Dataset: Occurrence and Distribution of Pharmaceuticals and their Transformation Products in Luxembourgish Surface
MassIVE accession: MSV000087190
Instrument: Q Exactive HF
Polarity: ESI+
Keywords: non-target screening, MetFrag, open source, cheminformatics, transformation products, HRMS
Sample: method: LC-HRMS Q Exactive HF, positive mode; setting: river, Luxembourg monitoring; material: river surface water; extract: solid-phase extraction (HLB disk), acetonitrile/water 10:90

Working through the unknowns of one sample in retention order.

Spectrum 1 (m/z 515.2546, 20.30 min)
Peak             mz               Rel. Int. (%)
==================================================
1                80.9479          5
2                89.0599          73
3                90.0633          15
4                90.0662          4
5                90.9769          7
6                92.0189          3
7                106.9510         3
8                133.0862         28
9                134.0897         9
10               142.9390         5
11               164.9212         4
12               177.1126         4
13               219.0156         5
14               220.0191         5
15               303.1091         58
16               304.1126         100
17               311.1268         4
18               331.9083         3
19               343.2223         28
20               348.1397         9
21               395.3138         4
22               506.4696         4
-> Small ions: 133.0862 C6H13O3+, 89.0599 C4H9O2+. Often a marker: 133.0862 (polyethylene glycol unit), 89.0599 (polyethylene glycol unit); isomers are possible.

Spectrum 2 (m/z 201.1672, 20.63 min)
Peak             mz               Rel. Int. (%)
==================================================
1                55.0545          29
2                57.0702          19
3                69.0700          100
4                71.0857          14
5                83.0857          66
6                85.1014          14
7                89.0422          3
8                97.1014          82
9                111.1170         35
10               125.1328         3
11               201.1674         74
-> Likely formula C12H24S ([M+H]+, ion C12H25S+). Confidence 0.70.
Candidates for C12H24S [M+H]+, with the chance of each: 0.13 dodec-3-ene-1-thiol, CCCCCCCCC=CCCS; 0.87 none of these
Peak assignments: m/z 201.1674 precursor; m/z 111.1170 C8H15+; m/z 97.1014 C7H13+; m/z 85.1014 C6H13+; m/z 83.0857 C6H11+; m/z 71.0857 C5H11+; m/z 69.0700 C5H9+; m/z 57.0702 C4H9+; m/z 55.0545 C4H7+

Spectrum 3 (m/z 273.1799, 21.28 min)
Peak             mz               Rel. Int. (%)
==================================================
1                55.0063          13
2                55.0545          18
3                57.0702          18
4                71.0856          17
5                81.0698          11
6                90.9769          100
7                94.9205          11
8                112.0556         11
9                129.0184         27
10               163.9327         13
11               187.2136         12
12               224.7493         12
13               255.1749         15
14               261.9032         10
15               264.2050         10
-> Small ions: 81.0698 C6H9+, 71.0856 C5H11+, 57.0702 C4H9+, 55.0545 C4H7+.

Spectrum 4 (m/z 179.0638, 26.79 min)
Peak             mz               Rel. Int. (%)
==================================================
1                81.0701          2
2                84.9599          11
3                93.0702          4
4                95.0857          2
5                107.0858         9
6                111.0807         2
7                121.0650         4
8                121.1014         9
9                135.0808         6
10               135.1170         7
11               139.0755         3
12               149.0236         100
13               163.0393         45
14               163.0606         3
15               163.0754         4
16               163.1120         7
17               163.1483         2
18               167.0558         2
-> No annotation.

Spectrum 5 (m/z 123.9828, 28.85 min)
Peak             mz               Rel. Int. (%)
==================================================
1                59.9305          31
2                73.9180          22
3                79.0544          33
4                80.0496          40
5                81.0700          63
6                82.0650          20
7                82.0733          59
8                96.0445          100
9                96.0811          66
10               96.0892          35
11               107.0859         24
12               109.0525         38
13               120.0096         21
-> Not annotated.

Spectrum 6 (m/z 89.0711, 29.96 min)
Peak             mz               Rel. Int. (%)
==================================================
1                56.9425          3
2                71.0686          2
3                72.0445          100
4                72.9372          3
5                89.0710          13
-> Best ion formula, uncertain: C3H9N2O+. Possibly formed in the source. Confidence 0.82.
Peak assignments: m/z 89.0710 precursor; m/z 72.0445 C3H6NO+

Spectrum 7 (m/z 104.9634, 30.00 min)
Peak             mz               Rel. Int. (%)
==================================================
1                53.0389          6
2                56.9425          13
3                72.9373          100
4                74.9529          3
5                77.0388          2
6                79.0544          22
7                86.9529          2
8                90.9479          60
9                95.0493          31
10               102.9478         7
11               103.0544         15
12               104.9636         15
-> Likely iron adduct ion: FeCH5O2+. Confidence 0.97.
